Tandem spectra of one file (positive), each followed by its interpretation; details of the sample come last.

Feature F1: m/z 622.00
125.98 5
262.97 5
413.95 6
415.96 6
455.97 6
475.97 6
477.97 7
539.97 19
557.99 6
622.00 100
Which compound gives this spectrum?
Likely inorganic or metal-containing ion. Confidence 0.65. Retention 333 s.

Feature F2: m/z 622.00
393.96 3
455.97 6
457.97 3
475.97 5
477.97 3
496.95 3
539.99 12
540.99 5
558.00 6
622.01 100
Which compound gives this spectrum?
Likely inorganic or metal-containing ion. Confidence 0.65. Retention 334 s.

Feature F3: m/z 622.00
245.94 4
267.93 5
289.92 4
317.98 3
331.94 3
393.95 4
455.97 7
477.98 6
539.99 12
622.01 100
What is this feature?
Likely inorganic or metal-containing ion. Confidence 0.65. Retention 335 s.

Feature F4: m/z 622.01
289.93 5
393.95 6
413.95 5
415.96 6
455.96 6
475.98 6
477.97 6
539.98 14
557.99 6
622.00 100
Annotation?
Likely inorganic or metal-containing ion. Confidence 0.65. Retention 337 s.

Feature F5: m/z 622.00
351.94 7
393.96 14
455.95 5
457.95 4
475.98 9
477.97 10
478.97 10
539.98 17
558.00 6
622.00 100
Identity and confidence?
Likely inorganic or metal-containing ion. Confidence 0.65. Retention 338 s.

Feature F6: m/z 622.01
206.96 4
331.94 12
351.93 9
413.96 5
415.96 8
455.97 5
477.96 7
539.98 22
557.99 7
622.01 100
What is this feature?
Likely inorganic or metal-containing ion. Confidence 0.65. Retention 339 s.

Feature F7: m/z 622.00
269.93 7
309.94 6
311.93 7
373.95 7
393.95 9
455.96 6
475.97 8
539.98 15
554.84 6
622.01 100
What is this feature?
Likely inorganic or metal-containing ion. Confidence 0.65. Retention 341 s.

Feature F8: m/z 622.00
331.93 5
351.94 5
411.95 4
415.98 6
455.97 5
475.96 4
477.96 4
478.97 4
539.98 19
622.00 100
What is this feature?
Likely inorganic or metal-containing ion. Confidence 0.65. Retention 342 s.

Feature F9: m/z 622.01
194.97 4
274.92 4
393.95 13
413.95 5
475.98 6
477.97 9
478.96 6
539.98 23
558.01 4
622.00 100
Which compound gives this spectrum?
Likely inorganic or metal-containing ion. Confidence 0.65. Retention 343 s.

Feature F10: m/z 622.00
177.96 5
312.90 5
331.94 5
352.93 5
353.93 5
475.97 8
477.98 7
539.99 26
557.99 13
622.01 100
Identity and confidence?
Likely inorganic or metal-containing ion. Confidence 0.65. Retention 345 s.

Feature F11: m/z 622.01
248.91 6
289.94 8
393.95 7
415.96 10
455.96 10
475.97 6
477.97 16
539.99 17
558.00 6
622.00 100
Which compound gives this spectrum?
Likely inorganic or metal-containing ion. Confidence 0.65. Retention 347 s.

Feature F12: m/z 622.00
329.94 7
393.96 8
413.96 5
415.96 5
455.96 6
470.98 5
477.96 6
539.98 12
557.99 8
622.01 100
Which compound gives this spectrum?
Likely inorganic or metal-containing ion. Confidence 0.65. Retention 349 s.

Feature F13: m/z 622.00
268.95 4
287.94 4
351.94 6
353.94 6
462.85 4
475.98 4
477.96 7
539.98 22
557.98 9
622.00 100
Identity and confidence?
Likely inorganic or metal-containing ion. Confidence 0.65. Retention 350 s.

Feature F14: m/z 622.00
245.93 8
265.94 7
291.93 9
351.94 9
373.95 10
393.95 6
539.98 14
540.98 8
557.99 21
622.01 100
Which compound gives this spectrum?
Likely inorganic or metal-containing ion. Confidence 0.65. Retention 353 s.

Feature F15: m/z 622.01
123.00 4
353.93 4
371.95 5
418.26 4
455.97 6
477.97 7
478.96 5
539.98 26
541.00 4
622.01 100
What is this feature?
Likely inorganic or metal-containing ion. Confidence 0.65. Retention 354 s.

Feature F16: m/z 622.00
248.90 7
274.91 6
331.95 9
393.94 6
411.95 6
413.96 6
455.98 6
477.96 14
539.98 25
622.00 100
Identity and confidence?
Likely inorganic or metal-containing ion. Confidence 0.65. Retention 356 s.

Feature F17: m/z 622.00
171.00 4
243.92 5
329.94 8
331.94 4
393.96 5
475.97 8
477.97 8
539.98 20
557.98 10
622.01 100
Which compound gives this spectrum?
Likely inorganic or metal-containing ion. Confidence 0.65. Retention 357 s.

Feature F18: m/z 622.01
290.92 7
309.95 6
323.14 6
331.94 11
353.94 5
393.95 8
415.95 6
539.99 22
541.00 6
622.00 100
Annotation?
Likely inorganic or metal-containing ion. Confidence 0.65. Retention 358 s.

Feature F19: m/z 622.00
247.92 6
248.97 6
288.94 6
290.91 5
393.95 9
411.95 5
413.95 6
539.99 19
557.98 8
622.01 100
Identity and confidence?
Likely inorganic or metal-containing ion. Confidence 0.65. Retention 360 s.

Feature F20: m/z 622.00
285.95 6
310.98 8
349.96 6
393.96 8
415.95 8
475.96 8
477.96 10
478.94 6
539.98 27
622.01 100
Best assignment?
Likely inorganic or metal-containing ion. Confidence 0.65. Retention 361 s.

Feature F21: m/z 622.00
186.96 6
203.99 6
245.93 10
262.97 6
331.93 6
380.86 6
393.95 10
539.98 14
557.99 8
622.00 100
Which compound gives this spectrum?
Likely inorganic or metal-containing ion. Confidence 0.65. Retention 362 s.

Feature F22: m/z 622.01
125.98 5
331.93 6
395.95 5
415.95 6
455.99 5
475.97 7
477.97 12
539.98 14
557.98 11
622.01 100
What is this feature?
Likely inorganic or metal-containing ion. Confidence 0.65. Retention 364 s.

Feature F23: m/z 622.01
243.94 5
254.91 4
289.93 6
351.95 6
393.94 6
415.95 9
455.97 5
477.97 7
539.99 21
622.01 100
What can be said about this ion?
Likely inorganic or metal-containing ion. Confidence 0.65. Retention 365 s.

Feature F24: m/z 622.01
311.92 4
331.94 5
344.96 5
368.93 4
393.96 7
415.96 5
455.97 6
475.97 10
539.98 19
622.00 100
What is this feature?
Likely inorganic or metal-containing ion. Confidence 0.65. Retention 368 s.

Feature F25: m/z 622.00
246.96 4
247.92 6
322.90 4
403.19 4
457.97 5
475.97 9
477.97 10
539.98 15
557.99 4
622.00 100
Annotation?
Likely inorganic or metal-containing ion. Confidence 0.65. Retention 369 s.

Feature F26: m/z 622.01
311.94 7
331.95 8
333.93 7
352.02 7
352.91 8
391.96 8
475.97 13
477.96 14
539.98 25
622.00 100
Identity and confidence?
Likely inorganic or metal-containing ion. Confidence 0.65. Retention 371 s.

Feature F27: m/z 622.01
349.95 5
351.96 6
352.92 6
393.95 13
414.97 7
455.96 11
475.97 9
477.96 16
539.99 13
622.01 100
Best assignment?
Likely inorganic or metal-containing ion. Confidence 0.65. Retention 372 s.

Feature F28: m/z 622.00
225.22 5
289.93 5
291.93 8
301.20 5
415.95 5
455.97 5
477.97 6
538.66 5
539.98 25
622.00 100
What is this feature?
Likely inorganic or metal-containing ion. Confidence 0.65. Retention 374 s.

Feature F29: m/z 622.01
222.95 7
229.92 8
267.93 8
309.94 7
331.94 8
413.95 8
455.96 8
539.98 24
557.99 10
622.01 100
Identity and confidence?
Likely inorganic or metal-containing ion. Confidence 0.65. Retention 376 s.

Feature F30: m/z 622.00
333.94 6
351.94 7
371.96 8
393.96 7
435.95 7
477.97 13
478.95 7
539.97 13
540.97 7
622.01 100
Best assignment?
Likely inorganic or metal-containing ion. Confidence 0.65. Retention 380 s.

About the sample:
Instrument: microTOF LC
Run type: blank
Method: microTOF LC
Project: Freshwater Cyanobacteria Crudes and Fractions University of Hawaii at Manoa
